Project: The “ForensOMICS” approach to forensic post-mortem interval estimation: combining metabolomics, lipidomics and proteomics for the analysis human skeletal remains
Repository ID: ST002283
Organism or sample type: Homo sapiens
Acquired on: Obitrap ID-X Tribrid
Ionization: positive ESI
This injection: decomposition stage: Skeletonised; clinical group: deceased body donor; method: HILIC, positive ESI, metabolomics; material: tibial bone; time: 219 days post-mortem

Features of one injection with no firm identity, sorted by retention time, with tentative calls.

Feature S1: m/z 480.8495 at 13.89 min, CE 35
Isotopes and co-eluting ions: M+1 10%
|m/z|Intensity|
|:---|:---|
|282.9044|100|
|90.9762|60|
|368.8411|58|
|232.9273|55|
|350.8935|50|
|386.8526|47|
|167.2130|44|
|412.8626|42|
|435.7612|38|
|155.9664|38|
Likely inorganic or metal-containing ion.

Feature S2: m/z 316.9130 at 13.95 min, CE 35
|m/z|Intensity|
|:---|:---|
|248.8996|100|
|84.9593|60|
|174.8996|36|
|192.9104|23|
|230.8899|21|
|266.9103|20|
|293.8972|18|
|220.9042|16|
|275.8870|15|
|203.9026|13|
Likely inorganic or metal-containing ion.

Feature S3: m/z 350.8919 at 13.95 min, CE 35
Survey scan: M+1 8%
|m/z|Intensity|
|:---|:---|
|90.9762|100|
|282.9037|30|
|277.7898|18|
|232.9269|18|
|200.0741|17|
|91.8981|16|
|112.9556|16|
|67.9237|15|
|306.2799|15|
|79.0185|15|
Likely inorganic or metal-containing ion.

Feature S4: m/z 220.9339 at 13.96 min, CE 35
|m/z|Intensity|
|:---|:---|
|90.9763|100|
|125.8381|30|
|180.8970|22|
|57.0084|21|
Likely inorganic or metal-containing ion.

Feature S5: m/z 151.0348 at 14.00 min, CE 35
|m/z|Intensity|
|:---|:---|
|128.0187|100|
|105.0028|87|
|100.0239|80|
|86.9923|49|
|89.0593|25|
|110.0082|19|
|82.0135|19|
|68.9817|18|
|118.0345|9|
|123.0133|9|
Likely magnesium adduct ion: MgC5H7N2O2+. The spectrum may be mixed.

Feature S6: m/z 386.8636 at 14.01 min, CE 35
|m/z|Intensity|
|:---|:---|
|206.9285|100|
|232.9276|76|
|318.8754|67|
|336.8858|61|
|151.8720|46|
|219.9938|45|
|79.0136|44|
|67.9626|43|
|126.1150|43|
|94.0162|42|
Likely inorganic or metal-containing ion.

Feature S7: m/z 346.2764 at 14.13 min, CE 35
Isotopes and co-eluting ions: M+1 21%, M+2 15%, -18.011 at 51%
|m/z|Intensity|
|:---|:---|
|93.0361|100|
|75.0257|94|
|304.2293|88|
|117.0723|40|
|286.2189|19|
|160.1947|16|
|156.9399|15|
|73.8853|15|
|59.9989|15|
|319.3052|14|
Formula candidates: C19H40NO2S+, score 0.46. Mass differences fit C3H6 to 304.2293.

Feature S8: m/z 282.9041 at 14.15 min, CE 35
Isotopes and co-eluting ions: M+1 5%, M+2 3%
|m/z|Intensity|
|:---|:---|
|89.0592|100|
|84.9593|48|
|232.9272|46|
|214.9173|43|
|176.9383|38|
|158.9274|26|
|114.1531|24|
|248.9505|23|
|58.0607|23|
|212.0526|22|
Likely inorganic or metal-containing ion.

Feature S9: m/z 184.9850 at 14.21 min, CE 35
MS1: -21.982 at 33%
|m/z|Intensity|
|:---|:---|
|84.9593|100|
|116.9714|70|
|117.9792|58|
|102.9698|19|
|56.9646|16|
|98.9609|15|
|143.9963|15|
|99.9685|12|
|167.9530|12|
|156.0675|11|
Likely inorganic or metal-containing ion. This scan alone may not settle the call.

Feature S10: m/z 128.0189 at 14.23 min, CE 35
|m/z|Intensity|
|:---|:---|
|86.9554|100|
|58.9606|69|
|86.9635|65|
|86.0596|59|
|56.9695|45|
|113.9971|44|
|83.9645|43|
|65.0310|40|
Likely inorganic or metal-containing ion. The spectrum may be mixed.

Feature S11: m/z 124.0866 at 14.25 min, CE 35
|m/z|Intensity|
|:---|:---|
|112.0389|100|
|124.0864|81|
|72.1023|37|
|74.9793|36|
Ion formula probably C6H10N3+. The spectrum may be mixed.

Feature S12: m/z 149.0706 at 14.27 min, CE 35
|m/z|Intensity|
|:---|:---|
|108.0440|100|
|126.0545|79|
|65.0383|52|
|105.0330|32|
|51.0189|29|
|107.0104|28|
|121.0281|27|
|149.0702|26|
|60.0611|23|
Ion formula probably C8H9N2O+. The spectrum may be mixed.

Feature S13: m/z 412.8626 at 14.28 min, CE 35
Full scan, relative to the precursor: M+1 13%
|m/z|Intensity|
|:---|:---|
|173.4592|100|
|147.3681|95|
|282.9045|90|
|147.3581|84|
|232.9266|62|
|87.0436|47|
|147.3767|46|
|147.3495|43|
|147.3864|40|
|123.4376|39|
Likely inorganic or metal-containing ion. This scan alone may not settle the call.

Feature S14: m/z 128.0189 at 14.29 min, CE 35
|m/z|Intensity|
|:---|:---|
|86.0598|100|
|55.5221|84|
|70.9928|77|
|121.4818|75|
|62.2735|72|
Likely inorganic or metal-containing ion. This scan alone may not settle the call. The spectrum may be mixed.

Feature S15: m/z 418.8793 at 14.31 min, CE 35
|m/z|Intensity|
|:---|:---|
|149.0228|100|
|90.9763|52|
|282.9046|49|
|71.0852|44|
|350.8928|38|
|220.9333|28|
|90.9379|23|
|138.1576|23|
Likely inorganic or metal-containing ion. This scan alone may not settle the call. The spectrum may be mixed.

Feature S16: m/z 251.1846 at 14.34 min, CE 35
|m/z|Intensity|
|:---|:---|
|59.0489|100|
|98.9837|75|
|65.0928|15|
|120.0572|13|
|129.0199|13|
Ion formula probably C12H27O5+. The spectrum may be mixed.

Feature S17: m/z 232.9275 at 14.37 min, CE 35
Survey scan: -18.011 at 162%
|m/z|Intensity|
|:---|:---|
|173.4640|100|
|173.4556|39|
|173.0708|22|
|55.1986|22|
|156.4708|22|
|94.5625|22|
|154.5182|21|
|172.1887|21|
Ion formula probably C5H3ClNaO5S+. Another ion of the same compound would help confirm this. Some main peaks are unassigned, so the spectrum may be mixed.

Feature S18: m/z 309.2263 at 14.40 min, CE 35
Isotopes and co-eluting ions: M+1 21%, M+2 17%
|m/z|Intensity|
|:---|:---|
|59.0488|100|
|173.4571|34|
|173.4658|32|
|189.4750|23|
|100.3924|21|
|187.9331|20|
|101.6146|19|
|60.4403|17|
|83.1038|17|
Tentatively PPG (5), CC(O)COC(C)COC(C)COC(C)COC(C)CO (C15H32O6, [M+H]+). Some main peaks are unassigned, so the spectrum may be mixed.

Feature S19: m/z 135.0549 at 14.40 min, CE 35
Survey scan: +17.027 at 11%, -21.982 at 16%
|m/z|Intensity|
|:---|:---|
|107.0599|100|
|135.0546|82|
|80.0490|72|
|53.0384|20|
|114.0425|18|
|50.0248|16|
Likely formula C7H6N2O ([M+H]+, ion C7H7N2O+).
Structure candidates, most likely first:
- 4H-[1,3]oxazolo[5,4-b]azepine, C1=CNc2ocnc2C=C1 as [M+H]+, p=10%
- 3,5-diaminobenzoic acid, Nc1cc(N)cc(C(=O)O)c1 as [M+H-H2O]+, p=4%
- something else, p=86%
Peak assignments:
- 135.0546: C7H7N2O+ (precursor)
- 107.0599: C6H7N2+ (CO lost)
- 80.0490: C5H6N+ (C2HNO lost)
- 53.0384: C4H5+ (C3H2N2O lost)

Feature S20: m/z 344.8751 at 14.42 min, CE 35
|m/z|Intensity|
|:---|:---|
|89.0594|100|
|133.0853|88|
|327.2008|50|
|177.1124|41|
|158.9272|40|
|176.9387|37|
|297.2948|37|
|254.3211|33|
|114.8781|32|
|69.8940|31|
Likely inorganic or metal-containing ion. This scan alone may not settle the call. The spectrum may be mixed.

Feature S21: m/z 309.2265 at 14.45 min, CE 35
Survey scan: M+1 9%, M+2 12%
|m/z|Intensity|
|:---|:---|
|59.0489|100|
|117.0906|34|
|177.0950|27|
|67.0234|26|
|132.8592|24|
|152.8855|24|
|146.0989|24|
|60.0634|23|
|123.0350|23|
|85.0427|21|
Likely PPG (5), CC(O)COC(C)COC(C)COC(C)COC(C)CO (C15H32O6, [M+H]+). Some main peaks are unassigned, so the spectrum may be mixed.

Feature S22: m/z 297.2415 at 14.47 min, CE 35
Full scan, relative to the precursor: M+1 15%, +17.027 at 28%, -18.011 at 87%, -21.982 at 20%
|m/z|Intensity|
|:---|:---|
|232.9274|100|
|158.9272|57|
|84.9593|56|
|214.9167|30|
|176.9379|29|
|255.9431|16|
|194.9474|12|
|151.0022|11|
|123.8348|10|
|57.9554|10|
Likely inorganic or metal-containing ion.

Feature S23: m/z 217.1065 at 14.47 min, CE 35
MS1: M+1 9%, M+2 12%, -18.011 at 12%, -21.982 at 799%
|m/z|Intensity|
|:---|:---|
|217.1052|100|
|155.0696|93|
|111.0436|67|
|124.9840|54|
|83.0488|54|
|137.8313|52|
Ion formula probably C10H17O5+.
Structure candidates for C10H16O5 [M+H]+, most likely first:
- Lactone G (AA-DEG), O=C1CCCCC(=O)OCCOCCO1, p=15%
- something else, p=85%
Peak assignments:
- 217.1052: C10H17O5+ (precursor)
- 155.0696: C8H11O3+ (C2H6O2 lost)
- 111.0436: C6H7O2+
- 83.0488: C5H7O+

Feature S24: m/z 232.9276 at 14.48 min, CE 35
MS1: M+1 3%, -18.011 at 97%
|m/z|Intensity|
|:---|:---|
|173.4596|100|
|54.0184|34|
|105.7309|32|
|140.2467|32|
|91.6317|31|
Ion formula probably C5H3ClNaO5S+. Another ion of the same compound would help confirm this. Some main peaks are unassigned, so the spectrum may be mixed.

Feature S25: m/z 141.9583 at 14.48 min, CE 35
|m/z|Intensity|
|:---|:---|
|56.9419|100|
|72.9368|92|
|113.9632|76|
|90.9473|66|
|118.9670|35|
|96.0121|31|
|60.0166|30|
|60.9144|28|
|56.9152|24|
Likely inorganic or metal-containing ion.

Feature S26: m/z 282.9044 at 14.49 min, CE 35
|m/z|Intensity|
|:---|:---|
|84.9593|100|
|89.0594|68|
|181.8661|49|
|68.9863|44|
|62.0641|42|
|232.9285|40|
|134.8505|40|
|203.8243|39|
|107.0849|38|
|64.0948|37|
Likely inorganic or metal-containing ion.

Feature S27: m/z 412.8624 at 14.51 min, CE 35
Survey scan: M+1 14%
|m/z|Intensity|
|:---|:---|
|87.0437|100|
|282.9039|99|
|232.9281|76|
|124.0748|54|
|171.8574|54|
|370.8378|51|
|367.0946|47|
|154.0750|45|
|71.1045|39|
Likely inorganic or metal-containing ion. This scan alone may not settle the call.

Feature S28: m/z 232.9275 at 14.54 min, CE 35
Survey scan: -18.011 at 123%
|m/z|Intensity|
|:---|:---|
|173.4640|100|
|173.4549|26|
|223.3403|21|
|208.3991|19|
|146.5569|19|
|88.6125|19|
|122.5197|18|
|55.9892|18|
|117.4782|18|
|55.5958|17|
Ion formula probably C5H3ClNaO5S+. Another ion of the same compound would help confirm this. Some main peaks are unassigned, so the spectrum may be mixed.

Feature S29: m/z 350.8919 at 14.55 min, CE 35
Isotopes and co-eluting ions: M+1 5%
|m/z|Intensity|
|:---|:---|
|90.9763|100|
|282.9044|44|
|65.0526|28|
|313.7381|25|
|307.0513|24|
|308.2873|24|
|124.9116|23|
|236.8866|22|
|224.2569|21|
Likely inorganic or metal-containing ion.

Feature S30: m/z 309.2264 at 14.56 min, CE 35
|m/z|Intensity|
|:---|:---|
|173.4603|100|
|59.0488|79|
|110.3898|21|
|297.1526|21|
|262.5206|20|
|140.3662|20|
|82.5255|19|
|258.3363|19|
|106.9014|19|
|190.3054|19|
Ion formula probably C15H33O6+. Some main peaks are unassigned, so the spectrum may be mixed.

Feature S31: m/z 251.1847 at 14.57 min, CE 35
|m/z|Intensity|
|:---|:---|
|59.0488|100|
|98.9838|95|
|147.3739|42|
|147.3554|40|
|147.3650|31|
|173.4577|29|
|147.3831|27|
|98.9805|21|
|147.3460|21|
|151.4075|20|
Ion formula probably C12H27O5+. Some main peaks are unassigned, so the spectrum may be mixed. The spectrum may be mixed.

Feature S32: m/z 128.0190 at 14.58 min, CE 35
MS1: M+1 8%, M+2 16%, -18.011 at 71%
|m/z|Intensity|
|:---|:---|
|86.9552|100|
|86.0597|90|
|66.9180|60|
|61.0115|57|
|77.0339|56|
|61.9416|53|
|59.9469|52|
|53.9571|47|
Likely inorganic or metal-containing ion.

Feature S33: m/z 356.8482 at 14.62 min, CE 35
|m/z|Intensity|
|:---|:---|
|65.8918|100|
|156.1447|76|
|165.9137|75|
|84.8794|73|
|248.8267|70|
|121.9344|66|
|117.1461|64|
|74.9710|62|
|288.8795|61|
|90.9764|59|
Likely inorganic or metal-containing ion.

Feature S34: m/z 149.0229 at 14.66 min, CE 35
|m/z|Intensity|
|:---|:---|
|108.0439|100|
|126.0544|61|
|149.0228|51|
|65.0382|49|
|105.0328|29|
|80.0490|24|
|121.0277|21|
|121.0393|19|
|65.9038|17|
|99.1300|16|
Composition C8H5O3+; not identified further. This scan alone may not settle the call. Some main peaks are unassigned, so the spectrum may be mixed. The spectrum may be mixed.
